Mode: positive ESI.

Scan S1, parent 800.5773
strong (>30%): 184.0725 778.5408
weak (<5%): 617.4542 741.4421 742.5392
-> Ion formula probably C44H83NO9P+. This scan alone may not settle the call. Much of the strong signal is not assigned to this ion. RT 5.4 min.

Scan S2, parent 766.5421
strong (>30%): 595.4736 [C39H63O4+] 701.5606 766.5411 [C43H77NO8P+ precursor]
medium (5-30%): 184.0726 [C5H15NO4P+] 577.5117 736.4917 [C41H71NO8P+ loss of C2H6]
weak (<5%): 311.2592 [C19H35O3+] 313.2750 339.2913 469.3571 469.3768 575.5045 576.5068 625.5140 749.5345
-> Ion formula probably C43H77NO8P+. This scan alone may not settle the call. Estimated probability 0.71. RT 5.4 min.

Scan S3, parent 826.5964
strong (>30%): 184.0728 [C5H15NO4P+] 601.5140 728.5266 [C40H75NO8P+ loss of C6H10O] 786.5326 786.5946 808.5867 [C46H83NO8P+ loss of H2O] 826.5942 [C46H85NO9P+ precursor]
medium (5-30%): 599.5023 [C39H67O4+] 600.5096 [C35H71NO4P+] 632.1776 768.5610 784.5192
weak (<5%): 185.0755 313.2760 314.2768 616.1706 627.5541 645.5314 768.4985 784.0434 784.5660
-> Ion formula probably C46H85NO9P+. Likely class: Glycerophospholipids. Estimated probability 0.74. RT 5.3 min.

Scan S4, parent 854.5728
strong (>30%): 854.5706 [C43H85NO13P+ precursor]
medium (5-30%): 184.0730 [C5H15NO4P+] 577.5204 [C37H69O4+] 830.5727
weak (<5%): 799.5284 [C40H80O13P+ loss of C3H5N] 837.5529 [C43H82O13P+ loss of NH3] 851.8683
-> Ion formula probably C43H85NO13P+. Estimated probability 0.59. RT 5.7 min.

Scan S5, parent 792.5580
strong (>30%): 792.5564 [C45H79NO8P+ precursor]
medium (5-30%): 184.0727 [C5H15NO4P+] 339.2894 [C21H39O3+] 621.4892 [C41H65O4+] 622.4930 762.5122 763.5172 [C43H74NO8P+•]
weak (<5%): 337.2711 385.2747 577.5177 [C37H69O4+] 578.5254 [C33H73NO4P+] 603.5406 651.5388 734.5609 754.5432 757.5344 763.6091 775.5524 [C45H78NO7P+•]
-> Ion formula probably C45H79NO8P+. Likely class: Glycerophospholipids. This scan alone may not settle the call. Estimated probability 0.74. RT 5.6 min.

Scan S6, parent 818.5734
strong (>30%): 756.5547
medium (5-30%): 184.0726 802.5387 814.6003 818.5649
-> Ion formula probably C47H81NO8P+. This scan alone may not settle the call. RT 5.7 min.

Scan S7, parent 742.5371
strong (>30%): 742.5409 [C41H77NO8P+ precursor]
medium (5-30%): 184.0728 [C5H15NO4P+] 726.5080 [C40H73NO8P+ loss of CH4]
weak (<5%): 521.4531 543.4390 [C35H59O4+] 571.4755 601.4860 [C38H65O5+] 653.4738 667.4326 712.4933 [C39H71NO8P+ loss of C2H6] 712.5446 740.1929
-> Ion formula probably C41H77NO8P+. Estimated probability 0.59. RT 5.5 min.

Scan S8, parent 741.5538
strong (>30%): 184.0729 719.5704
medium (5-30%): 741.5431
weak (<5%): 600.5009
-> Ion formula probably C39H79N2NaO7P+. Much of the strong signal is not assigned to this ion. RT 5.6 min.

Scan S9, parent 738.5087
strong (>30%): 184.0733 [C5H15NO4P+] 597.4886 [C39H65O4+] 730.5403 738.5121 [C41H73NO8P+ precursor]
-> Ion formula probably C41H73NO8P+. Likely class: Glycerophospholipids. Estimated probability 0.81. RT 5.7 min.

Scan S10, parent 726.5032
strong (>30%): 571.4741 [C37H63O4+] 712.5421 726.5059 [C38H74NNaO8P+ precursor]
medium (5-30%): 489.4035 529.4775 543.4401 653.4754 667.4347 [C35H65NaO8P+ loss of C3H9N] 712.4969
weak (<5%): 146.9808 [C2H5NaO4P+] 184.0736 428.3693 432.3536 432.3793 [C26H51NNaO2+] 521.4591 528.4738 597.4898 652.4721
-> Ion C38H74NNaO8P+, likely [M+Na]+ of C38H74NO8P; structure open. This scan alone may not settle the call. Estimated probability 0.70. RT 5.5 min.

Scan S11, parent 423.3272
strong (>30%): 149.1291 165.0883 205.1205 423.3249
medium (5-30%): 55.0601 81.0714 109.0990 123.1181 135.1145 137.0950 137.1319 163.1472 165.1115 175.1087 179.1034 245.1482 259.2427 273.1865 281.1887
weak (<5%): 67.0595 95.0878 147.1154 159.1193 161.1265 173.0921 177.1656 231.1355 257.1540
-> Small ions: 163.1472 C12H19+, 137.1319 C10H17+. RT 5.4 min.

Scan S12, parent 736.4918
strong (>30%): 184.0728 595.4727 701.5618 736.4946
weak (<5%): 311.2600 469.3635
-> Ion formula probably C41H71NO8P+. RT 5.4 min.

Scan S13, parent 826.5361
strong (>30%): 826.5405 [C46H78NNaO8P+ precursor]
medium (5-30%): 184.0736 643.4704 730.5382 767.4637 [C43H69NaO8P+ loss of C3H9N] 808.5880
weak (<5%): 476.3155 621.4919 626.5251 632.1735 641.5456 768.5490 809.5549
-> The ion is C46H78NNaO8P+. Likely class: Glycerophospholipids. Estimated probability 0.99. RT 5.5 min.

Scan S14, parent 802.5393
strong (>30%): 802.5380 [C44H78NNaO8P+ precursor]
medium (5-30%): 184.0726 619.4701 743.4619 [C41H69NaO8P+ loss of C3H9N] 780.5554
weak (<5%): 146.9816 [C2H5NaO4P+] 311.2541 [C17H36NaO3+] 476.3105 [C22H48NNaO6P+] 597.4891 [C39H65O4+] 756.5510 784.5677 785.4982 785.5722 799.9985
-> Probably PC 36:5, C44H78NO8P, as [M+Na]+. Estimated probability 0.81. RT 5.7 min.

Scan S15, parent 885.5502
strong (>30%): 601.5198 [C39H69O4+] 625.5212 [C41H69O4+] 754.5472 878.5901
medium (5-30%): 339.2928 616.1744 627.5299 761.4387 810.5258 812.5417 812.5791 820.5579 848.4839 848.5770 848.6076 861.5544 878.4930 885.5468 [C47H82O13P+ precursor]
weak (<5%): 184.0715 618.1756 626.5254 761.4625 790.5606 810.2197 812.2062 812.6370 848.5463 878.5242
-> Probably PI 38:5, C47H81O13P, as [M+H]+. Estimated probability 0.74. RT 5.4 min.

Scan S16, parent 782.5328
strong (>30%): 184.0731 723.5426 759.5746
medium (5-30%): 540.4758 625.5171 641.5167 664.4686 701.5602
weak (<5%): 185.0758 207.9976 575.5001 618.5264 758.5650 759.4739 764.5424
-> Ion formula probably C43H77NO9P+. RT 5.3 min.

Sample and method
Species: Rattus norvegicus
Preparation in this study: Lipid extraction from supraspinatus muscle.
Run details: time: 30 days after surgery; setting: right shoulder; material: supraspinatus muscle; health: rotator cuff tear
Dataset: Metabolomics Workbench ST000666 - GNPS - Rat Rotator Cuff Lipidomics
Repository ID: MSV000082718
